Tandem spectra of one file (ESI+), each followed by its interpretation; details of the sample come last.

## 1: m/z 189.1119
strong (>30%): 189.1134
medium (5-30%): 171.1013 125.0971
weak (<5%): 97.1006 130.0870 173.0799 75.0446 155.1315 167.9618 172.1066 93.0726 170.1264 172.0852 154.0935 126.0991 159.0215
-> [M+H]+ of C9H16O4; best candidate, uncertain: Azelaic acid, O=C(O)CCCCCCCC(=O)O. Likely class: Fatty Acyls. A better scan would help confirm this. Elutes at 186 s.
Possible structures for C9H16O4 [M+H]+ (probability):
- Azelaic acid, O=C(O)CCCCCCCC(=O)O: 66%
- none of these: 34%
Fragment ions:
- 189.1134 = C9H17O4+ precursor
- 173.0799 = C8H13O4+
- 171.1013 = C9H15O3+
- 125.0971 = C8H13O+
- 97.1006 = C7H13+
- 75.0446 = C3H7O2+

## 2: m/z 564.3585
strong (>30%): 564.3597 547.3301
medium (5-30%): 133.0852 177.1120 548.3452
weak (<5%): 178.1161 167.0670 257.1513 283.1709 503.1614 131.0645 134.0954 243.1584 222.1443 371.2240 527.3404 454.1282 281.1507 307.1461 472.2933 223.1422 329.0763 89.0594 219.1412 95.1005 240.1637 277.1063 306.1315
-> Likely dodecaethylene glycol, OCCOCCOCCOCCOCCOCCOCCOCCOCCOCCOCCOCCO (C24H50O13, [M+NH4]+). Elutes at 171 s.
Possible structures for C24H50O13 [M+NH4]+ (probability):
- dodecaethylene glycol, OCCOCCOCCOCCOCCOCCOCCOCCOCCOCCOCCOCCO: 83%
- none of these: 17%
Fragment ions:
- 564.3597 = C24H54NO13+ precursor
- 547.3301 = C24H51O13+
- 371.2240 = C16H35O9+ from *OCCOCCOCCOCCOCCOCCOCCOCCO
- 306.1315 = C16H20NO5+
- 283.1709 = C19H23O2+
- 277.1063 = C15H17O5+
- 257.1513 = C17H21O2+
- 243.1584 = C13H23O4+
- 177.1120 = C8H17O4+ from *CCOCCOCCOCCO
- 133.0852 = C6H13O3+ from *CCOCCOCCO
- 89.0594 = C4H9O2+ from *CCOCCO

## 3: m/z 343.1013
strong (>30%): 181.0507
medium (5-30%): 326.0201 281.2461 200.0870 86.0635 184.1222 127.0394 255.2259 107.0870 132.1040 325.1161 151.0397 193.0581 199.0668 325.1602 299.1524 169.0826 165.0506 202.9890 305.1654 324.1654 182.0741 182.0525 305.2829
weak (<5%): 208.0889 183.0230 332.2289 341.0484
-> Tentative composition C15H19O9+. A better scan would help confirm this. Elutes at 170 s.
Fragment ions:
- 181.0507 = C9H9O4+
- 151.0397 = C8H7O3+
- 127.0394 = C6H7O3+

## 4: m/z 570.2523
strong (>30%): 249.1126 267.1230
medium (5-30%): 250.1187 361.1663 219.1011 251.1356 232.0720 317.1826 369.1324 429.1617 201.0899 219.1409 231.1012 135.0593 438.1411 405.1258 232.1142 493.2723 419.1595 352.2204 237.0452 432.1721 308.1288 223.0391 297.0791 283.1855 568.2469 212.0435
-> Tentatively COc1cc(C2c3c(cc(OC)c(O)c3OC)CC(CO)C2COC2OC(CO)C(O)C(O)C2O)ccc1O or a related isomer (C27H36O12, [M+NH4]+). Elutes at 173 s.
Fragment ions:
- 438.1411 = C20H24NO10+
- 361.1663 = C20H25O6+
- 308.1288 = C19H18NO3+
- 297.0791 = C10H17O10+
- 267.1230 = C14H19O5+
- 249.1126 = C14H17O4+
- 231.1012 = C14H15O3+
- 219.1011 = C13H15O3+
- 201.0899 = C13H13O2+

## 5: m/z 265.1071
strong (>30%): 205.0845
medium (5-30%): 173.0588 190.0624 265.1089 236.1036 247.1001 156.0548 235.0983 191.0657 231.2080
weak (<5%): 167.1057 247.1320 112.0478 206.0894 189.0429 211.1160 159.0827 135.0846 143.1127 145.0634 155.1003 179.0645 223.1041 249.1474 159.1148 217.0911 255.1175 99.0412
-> Ion formula C14H17O5+; adduct and structure open. A better scan would help confirm this. Elutes at 184 s.
Fragment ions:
- 265.1089 = C14H17O5+ precursor
- 205.0845 = C12H13O3+
- 173.0588 = C11H9O2+
- 167.1057 = C10H15O2+

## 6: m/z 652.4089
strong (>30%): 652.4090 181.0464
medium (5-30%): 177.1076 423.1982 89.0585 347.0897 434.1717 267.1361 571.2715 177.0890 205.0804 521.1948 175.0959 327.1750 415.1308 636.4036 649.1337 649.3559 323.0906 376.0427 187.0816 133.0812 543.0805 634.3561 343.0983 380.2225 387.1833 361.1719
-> Ion formula C28H62NO15+; adduct and structure open. A better scan would help confirm this. Much of the strong signal is not assigned to this ion. Elutes at 182 s.

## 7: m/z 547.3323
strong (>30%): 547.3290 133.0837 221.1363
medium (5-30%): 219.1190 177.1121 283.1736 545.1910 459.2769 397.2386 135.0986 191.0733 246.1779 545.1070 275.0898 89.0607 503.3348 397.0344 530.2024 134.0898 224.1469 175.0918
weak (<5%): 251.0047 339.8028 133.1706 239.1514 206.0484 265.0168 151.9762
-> Tentative composition C24H51O13+. A better scan would help confirm this. Elutes at 172 s.

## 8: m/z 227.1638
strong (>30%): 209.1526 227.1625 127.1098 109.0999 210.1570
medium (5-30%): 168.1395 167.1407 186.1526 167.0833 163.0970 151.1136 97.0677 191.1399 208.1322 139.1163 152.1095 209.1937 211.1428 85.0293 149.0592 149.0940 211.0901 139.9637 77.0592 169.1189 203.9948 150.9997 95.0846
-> Likely formula C13H22O3 ([M+H]+, ion C13H23O3+). Elutes at 176 s.

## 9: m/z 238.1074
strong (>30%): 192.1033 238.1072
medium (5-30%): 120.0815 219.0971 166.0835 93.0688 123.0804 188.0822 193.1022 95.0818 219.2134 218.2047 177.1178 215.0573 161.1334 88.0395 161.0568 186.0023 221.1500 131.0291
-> Ion formula C12H16NO4+; adduct and structure open. Elutes at 169 s.

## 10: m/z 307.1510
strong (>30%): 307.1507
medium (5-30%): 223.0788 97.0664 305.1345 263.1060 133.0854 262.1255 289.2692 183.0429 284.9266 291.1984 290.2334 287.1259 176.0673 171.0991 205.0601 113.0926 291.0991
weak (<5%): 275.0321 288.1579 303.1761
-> Tentative composition C15H24NaO5+. A better scan would help confirm this. Elutes at 184 s.

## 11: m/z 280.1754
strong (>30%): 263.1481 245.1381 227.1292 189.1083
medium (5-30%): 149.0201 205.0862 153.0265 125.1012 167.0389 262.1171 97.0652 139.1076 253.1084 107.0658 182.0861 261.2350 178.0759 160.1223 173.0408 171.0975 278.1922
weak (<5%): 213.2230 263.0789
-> Tentative composition C12H26NO6+. Elutes at 180 s.
Fragment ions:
- 263.1481 = C12H23O6+
- 245.1381 = C12H21O5+
- 227.1292 = C12H19O4+
- 97.0652 = C6H9O+

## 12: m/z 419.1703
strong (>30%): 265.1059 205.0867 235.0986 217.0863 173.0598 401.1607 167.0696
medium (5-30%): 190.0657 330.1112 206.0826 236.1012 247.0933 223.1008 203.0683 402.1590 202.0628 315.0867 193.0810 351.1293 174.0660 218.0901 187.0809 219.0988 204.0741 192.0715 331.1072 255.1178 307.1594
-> Likely syringaresinol, COc1cc(C2OCC3C(c4cc(OC)c(O)c(OC)c4)OCC23)cc(OC)c1O or a close isomer (C22H26O8, [M+H]+). Likely class: Furanoid lignans. Elutes at 184 s.
Possible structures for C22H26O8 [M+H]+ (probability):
- syringaresinol, COc1cc(C2OCC3C(c4cc(OC)c(O)c(OC)c4)OCC23)cc(OC)c1O: 34%
- COc1cc(C2OCC3C(c4cc(O)c(OC)c(OC)c4)OCC23)cc(OC)c1O (in silico): 3%
- none of these: 63%
Fragment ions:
- 401.1607 = C22H25O7+
- 315.0867 = C17H15O6+
- 265.1059 = C14H17O5+
- 255.1178 = C20H15+
- 217.0863 = C13H13O3+
- 205.0867 = C12H13O3+
- 203.0683 = C12H11O3+
- 173.0598 = C11H9O2+
- 167.0696 = C9H11O3+

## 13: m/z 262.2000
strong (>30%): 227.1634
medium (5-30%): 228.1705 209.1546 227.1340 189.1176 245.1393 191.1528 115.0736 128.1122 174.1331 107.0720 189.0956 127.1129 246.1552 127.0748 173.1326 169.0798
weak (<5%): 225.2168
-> Likely formula C13H24O4 ([M+NH4]+, ion C13H28NO4+). A better scan would help confirm this. Elutes at 175 s.
Fragment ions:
- 227.1634 = C13H23O3+
- 209.1546 = C13H21O2+
- 173.1326 = C13H17+
- 127.0748 = C7H11O2+

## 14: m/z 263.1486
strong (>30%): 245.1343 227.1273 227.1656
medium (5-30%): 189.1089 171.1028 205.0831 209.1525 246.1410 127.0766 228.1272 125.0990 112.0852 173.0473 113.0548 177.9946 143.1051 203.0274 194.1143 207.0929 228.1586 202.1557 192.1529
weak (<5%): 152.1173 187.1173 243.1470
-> Ion formula C12H23O6+; adduct and structure open. Elutes at 180 s.

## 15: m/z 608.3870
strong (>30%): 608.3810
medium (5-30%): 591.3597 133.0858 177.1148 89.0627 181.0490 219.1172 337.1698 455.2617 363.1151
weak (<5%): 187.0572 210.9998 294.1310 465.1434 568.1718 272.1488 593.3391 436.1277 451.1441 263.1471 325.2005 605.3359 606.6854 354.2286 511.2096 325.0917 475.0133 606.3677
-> Tentative composition C26H58NO14+. Elutes at 176 s.

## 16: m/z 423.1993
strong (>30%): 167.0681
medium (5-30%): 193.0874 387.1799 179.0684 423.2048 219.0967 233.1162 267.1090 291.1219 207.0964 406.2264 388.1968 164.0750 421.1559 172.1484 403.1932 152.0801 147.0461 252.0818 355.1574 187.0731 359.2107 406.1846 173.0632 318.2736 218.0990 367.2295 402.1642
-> Tentative composition C22H31O8+. Much of the strong signal is not assigned to this ion. Elutes at 178 s.

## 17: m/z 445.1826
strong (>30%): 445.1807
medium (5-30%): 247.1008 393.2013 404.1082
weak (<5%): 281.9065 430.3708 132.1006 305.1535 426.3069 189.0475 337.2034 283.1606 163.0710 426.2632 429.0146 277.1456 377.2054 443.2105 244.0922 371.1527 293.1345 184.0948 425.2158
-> Tentative composition C22H30NaO8+. A better scan would help confirm this. Elutes at 185 s.

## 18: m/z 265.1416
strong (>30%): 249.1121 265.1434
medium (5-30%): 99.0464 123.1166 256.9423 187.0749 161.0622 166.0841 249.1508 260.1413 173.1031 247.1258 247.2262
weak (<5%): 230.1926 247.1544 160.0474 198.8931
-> Tentative composition C15H21O4+. A better scan would help confirm this. Elutes at 170 s.
Fragment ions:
- 265.1434 = C15H21O4+ precursor
- 249.1121 = C14H17O4+
- 187.0749 = C12H11O2+
- 123.1166 = C9H15+

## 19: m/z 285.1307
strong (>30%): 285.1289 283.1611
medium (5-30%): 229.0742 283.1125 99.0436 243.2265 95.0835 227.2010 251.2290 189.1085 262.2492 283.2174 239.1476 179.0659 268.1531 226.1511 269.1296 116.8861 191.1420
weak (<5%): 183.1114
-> Tentative composition C12H22NaO6+. This ion alone may not settle the call. Elutes at 182 s.

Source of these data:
Source: Homo sapiens
MS platform: maXis
Preparation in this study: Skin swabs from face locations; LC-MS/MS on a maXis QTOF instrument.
Sample metadata: treatment: Colgate facial cleanser; material: facial skin swab; time: day 14, 88 hours after use
Study: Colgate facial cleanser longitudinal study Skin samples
